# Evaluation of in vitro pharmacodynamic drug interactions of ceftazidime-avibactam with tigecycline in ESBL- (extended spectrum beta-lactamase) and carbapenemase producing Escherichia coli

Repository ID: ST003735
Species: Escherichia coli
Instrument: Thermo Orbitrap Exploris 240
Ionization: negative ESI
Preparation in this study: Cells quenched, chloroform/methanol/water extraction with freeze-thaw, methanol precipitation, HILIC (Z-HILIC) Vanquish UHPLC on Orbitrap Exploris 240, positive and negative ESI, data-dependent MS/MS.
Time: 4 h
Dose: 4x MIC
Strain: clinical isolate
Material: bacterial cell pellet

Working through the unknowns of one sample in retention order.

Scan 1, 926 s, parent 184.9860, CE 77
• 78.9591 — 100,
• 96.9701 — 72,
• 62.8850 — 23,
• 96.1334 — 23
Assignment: [M-H]- of C3H7O7P; a weak lead is 2-phosphoglyceric acid, O=C(O)C(CO)OP(=O)(O)O or something close to it.
Assigned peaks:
96.9701: H2O4P- (loss of C3H4O3)
78.9591: O3P-
Ranked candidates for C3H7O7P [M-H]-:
2-phosphoglyceric acid, O=C(O)C(CO)OP(=O)(O)O: 26%
3-phosphoglyceric acid, O=C(O)C(O)COP(=O)(O)O: 25%
phosphono 2,3-dihydroxypropanoate, O=C(OP(=O)(O)O)C(O)CO: 7%
something else: 42%

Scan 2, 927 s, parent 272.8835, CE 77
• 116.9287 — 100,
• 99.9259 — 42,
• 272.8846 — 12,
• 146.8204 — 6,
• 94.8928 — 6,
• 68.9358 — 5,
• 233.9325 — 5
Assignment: Reads as inorganic or metal-containing ion.

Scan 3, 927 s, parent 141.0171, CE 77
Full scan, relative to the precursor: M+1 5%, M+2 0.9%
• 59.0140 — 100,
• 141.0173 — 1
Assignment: Best ion formula, uncertain: C4H6NaO4-. This ion alone may not settle the call.
Assigned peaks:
141.0173: C4H6NaO4- (precursor)
59.0140: C2H3O2- (loss of C2H3NaO2)
